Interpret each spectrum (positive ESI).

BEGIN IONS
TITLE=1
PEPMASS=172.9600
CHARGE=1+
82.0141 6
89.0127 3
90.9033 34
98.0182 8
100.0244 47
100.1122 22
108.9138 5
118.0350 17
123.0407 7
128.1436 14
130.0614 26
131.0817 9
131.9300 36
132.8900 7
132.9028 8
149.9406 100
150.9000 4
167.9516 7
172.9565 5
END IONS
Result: Reads as inorganic or metal-containing ion. (p = 0.80). It comes off at 338 s.

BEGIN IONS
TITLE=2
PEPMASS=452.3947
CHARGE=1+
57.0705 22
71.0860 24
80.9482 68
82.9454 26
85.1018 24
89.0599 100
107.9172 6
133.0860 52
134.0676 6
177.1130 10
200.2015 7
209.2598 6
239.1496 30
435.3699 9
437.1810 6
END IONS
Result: Ion C24H54NO6+, likely [M+NH4]+ of C24H50O6; structure open. (p = 0.86). It comes off at 327 s.
Fragment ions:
- 435.3699 = C24H51O6+ (loss of NH3)
- 239.1496 = C10H23O6+
- 200.2015 = C12H26NO+
- 85.1018 = C6H13+
- 71.0860 = C5H11+
- 57.0705 = C4H9+
Candidates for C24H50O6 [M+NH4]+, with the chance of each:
- 44% CCCCCCCCCCCCCCOCCOCCOCCOCCOCCO
- 56% not listed

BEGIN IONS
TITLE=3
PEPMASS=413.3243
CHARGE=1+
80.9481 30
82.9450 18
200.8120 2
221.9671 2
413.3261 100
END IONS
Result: Composition C22H46NaO5+; not identified further. This ion alone may not settle the call. It comes off at 325 s.

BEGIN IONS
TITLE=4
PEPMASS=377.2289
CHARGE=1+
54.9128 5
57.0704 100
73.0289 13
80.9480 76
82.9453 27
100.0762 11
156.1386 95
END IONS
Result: No confident match or formula. It comes off at 333 s.

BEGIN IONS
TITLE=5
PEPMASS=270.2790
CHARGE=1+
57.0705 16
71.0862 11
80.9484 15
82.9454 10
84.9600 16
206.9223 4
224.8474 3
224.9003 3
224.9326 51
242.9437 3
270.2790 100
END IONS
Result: Ion formula probably C17H36NO+. It comes off at 339 s.

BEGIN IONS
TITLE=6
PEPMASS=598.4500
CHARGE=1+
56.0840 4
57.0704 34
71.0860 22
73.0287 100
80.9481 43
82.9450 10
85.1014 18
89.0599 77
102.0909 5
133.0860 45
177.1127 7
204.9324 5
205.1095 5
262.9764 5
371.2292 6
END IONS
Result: Ion formula probably C30H64NO10+. (p = 0.60). It comes off at 327 s.
Fragment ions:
- 371.2292 = C16H35O9+
- 177.1127 = C8H17O4+
- 133.0860 = C6H13O3+
- 89.0599 = C4H9O2+
- 85.1014 = C6H13+
- 73.0287 = C3H5O2+
- 71.0860 = C5H11+
- 57.0704 = C4H9+
Candidates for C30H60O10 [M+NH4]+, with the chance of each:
- 16% CCCCCCCCCCCCCC(=O)OCCOCCOCCOCCOCCOCCOCCOCCO
- 3% CCCCCCCCCCCCOCCOCCOCCOCCOCCOCCOCCOCCOC(C)=O
- 81% not listed

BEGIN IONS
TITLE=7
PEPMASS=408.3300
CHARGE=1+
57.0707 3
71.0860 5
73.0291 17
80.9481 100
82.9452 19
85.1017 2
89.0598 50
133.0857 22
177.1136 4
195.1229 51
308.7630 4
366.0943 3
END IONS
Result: Ion formula probably C21H46NO6+. A better scan would help confirm this. (p = 0.70). It comes off at 323 s.
Fragment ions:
- 195.1229 = C8H19O5+
- 73.0291 = C3H5O2+
- 71.0860 = C5H11+
Candidates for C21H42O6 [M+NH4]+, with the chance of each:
- 43% 2-[2-[2-(2-dodecoxyethoxy)ethoxy]ethoxy]ethyl formate, CCCCCCCCCCCCOCCOCCOCCOCCOC=O
- 57% not listed

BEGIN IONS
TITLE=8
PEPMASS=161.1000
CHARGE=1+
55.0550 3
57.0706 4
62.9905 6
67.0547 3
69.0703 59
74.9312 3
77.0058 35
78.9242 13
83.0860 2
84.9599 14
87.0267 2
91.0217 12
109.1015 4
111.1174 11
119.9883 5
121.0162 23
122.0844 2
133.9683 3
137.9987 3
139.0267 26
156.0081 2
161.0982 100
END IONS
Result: Ion C8H17OS+, likely [M+H]+ of C8H16OS; structure open. A better scan would help confirm this. (p = 0.77). It comes off at 328 s.
Fragment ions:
- 161.0982 = C8H17OS+ (precursor)
- 111.1174 = C8H15+ (loss of H2OS)
- 109.1015 = C8H13+ (loss of H4OS)
- 91.0217 = C3H7OS+ (loss of C5H10)
- 87.0267 = C4H7S+ (loss of C4H10O)
- 77.0058 = C2H5OS+ (loss of C6H12)
- 69.0703 = C5H9+ (loss of C3H8OS)
- 67.0547 = C5H7+ (loss of C3H10OS)
- 62.9905 = CH3OS+ (loss of C7H14)
- 57.0706 = C4H9+ (loss of C4H8OS)
- 55.0550 = C4H7+ (loss of C4H10OS)
Candidates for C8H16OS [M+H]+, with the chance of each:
- 18% 1-sulfinyloctane, CCCCCCCC=S=O
- 3% 3-butyl-1-oxido-2,3,4,5-tetrahydrothiophen-1-ium, CCCCC1CC[S+]([O-])C1
- 3% 2,4,6-trimethylthiane 1-oxide, CC1CC(C)S(=O)C(C)C1
- 76% not listed

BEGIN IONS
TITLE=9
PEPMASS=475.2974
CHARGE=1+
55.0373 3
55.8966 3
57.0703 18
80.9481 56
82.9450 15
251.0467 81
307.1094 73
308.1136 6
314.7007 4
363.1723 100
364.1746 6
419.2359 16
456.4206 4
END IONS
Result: [M+H]+ of C28H43O4P; best candidate, uncertain: bis(2,4-ditert-butylphenyl) hydrogen phosphate, CC(C)(C)c1ccc(OP(=O)(O)Oc2ccc(C(C)(C)C)cc2C(C)(C)C)c(C(C)(C)C)c1. (p = 0.56). It comes off at 331 s.
Fragment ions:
- 419.2359 = C24H36O4P+ (loss of C4H8)
- 363.1723 = C20H28O4P+ (loss of C8H16)
- 307.1094 = C16H20O4P+ (loss of C12H24)
- 251.0467 = C12H12O4P+
- 57.0703 = C4H9+
Candidates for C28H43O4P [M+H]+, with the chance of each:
- 56% bis(2,4-ditert-butylphenyl) hydrogen phosphate, CC(C)(C)c1ccc(OP(=O)(O)Oc2ccc(C(C)(C)C)cc2C(C)(C)C)c(C(C)(C)C)c1
- 44% not listed

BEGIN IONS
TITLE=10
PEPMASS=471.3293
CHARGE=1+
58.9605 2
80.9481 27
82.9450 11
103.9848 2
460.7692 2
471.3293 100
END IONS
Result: Ion formula probably C24H48NaO7+. This ion alone may not settle the call. It comes off at 331 s.

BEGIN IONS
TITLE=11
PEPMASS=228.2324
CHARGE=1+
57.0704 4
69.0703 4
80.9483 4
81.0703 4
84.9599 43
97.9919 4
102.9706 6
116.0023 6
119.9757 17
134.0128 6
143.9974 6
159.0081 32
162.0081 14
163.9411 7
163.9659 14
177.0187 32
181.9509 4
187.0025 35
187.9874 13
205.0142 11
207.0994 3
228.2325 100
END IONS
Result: Composition C14H30NO+; not identified further. A better scan would help confirm this. Some main peaks are unassigned, so the spectrum may be mixed. It comes off at 323 s.

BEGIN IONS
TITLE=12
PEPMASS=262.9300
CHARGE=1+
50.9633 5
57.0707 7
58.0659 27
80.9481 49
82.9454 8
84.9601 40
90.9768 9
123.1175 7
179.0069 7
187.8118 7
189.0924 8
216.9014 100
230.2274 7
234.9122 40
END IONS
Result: Reads as inorganic or metal-containing ion. (p = 0.80). It comes off at 329 s.

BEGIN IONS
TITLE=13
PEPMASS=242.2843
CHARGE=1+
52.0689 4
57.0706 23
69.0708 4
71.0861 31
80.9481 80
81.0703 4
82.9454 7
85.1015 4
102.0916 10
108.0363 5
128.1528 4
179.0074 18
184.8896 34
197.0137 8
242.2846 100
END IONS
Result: Composition C16H36N+; not identified further. It comes off at 325 s.

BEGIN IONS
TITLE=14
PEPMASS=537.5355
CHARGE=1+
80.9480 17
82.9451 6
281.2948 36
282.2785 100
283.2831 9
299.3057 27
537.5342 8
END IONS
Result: [M+H]+ of C34H68N2O2; probably N-[2-(hexadecanoylamino)ethyl]hexadecanamide, CCCCCCCCCCCCCCCC(=O)NCCNC(=O)CCCCCCCCCCCCCCC or a near isomer. Class: Fatty Acyls. (p = 0.73). It comes off at 328 s.
Fragment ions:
- 537.5342 = C34H69N2O2+ (precursor)
- 299.3057 = C18H39N2O+
- 282.2785 = C18H36NO+
- 281.2948 = C18H37N2+
Candidates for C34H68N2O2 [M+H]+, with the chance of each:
- 73% N-[2-(hexadecanoylamino)ethyl]hexadecanamide, CCCCCCCCCCCCCCCC(=O)NCCNC(=O)CCCCCCCCCCCCCCC
- 27% not listed

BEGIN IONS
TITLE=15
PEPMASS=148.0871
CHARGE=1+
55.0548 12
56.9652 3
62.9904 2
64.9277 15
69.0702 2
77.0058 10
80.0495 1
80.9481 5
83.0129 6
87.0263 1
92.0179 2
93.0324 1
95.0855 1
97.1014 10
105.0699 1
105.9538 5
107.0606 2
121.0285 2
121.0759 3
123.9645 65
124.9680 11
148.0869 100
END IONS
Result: Ion formula probably C8H10N3+. A better scan would help confirm this. It comes off at 332 s.

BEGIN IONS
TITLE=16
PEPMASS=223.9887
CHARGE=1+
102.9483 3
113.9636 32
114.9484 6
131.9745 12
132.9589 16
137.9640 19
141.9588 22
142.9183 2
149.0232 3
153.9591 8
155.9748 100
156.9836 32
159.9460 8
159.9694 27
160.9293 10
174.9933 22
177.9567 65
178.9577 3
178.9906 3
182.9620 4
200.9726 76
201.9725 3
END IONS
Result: Reads as inorganic or metal-containing ion. (p = 0.80). It comes off at 329 s.

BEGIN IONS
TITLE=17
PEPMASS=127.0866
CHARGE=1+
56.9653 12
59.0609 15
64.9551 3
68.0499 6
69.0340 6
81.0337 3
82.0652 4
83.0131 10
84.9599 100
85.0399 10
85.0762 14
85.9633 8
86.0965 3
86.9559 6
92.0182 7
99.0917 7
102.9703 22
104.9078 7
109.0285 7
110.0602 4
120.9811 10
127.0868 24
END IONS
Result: Ion C6H11N2O+, likely [M+H]+ of C6H10N2O; structure open. Some main peaks are unassigned, so the spectrum may be mixed. It comes off at 334 s.

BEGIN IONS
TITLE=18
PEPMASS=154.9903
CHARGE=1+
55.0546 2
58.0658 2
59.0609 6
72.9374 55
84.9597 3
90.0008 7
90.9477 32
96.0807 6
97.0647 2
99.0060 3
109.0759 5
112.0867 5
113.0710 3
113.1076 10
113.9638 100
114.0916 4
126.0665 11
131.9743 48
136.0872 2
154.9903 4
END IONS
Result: Reads as inorganic or metal-containing ion. (p = 0.80). It comes off at 320 s.

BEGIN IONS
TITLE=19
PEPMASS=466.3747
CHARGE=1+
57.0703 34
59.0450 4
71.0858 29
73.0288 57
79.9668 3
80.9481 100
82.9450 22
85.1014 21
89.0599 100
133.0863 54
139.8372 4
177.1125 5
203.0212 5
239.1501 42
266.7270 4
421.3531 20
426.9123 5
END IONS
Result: Ion C24H52NO7+, likely [M+NH4]+ of C24H48O7; structure open. Class: Carboxylic acids and derivatives. (p = 0.88). It comes off at 332 s.
Fragment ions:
- 421.3531 = C23H49O6+ (loss of CH3NO)
- 239.1501 = C10H23O6+
- 85.1014 = C6H13+
- 73.0288 = C3H5O2+
- 71.0858 = C5H11+
- 57.0703 = C4H9+
Candidates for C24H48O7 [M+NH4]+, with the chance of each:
- 7% CCCCCCCCCCCCCC(=O)OCCOCCOCCOCCOCCO
- 7% CCCCCCCCCCCCCOCCOCCOCCOCCOCCOC=O (in silico)
- 4% CCCCCCCCCCCCOCCOCCOCCOCCOCCOC(C)=O
- 82% not listed

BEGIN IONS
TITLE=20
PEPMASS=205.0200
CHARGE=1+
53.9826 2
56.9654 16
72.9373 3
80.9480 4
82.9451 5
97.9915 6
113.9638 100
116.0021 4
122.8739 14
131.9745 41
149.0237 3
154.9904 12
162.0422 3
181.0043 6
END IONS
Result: Reads as inorganic or metal-containing ion. (p = 0.80). It comes off at 332 s.

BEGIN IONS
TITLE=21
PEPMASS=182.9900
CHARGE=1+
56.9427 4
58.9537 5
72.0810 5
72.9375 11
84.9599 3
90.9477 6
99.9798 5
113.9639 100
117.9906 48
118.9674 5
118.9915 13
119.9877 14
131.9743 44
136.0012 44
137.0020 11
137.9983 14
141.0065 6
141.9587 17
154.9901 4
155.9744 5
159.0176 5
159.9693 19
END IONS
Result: Reads as inorganic or metal-containing ion. (p = 0.80). It comes off at 323 s.

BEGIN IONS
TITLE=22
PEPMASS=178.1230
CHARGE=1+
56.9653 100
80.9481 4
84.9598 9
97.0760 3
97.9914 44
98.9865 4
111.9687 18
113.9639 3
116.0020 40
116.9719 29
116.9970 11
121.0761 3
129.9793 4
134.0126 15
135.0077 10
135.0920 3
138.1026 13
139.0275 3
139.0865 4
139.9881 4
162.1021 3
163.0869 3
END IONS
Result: Composition C11H16NO+; not identified further. A better scan would help confirm this. Some main peaks are unassigned, so the spectrum may be mixed. It comes off at 325 s.

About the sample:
Source given for the study: environmental samples
MS platform: Q Exactive
Preparation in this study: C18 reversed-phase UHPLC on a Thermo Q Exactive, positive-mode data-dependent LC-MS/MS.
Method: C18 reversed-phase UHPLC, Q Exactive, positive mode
Study: EMP 500 Metabolomics
Accession: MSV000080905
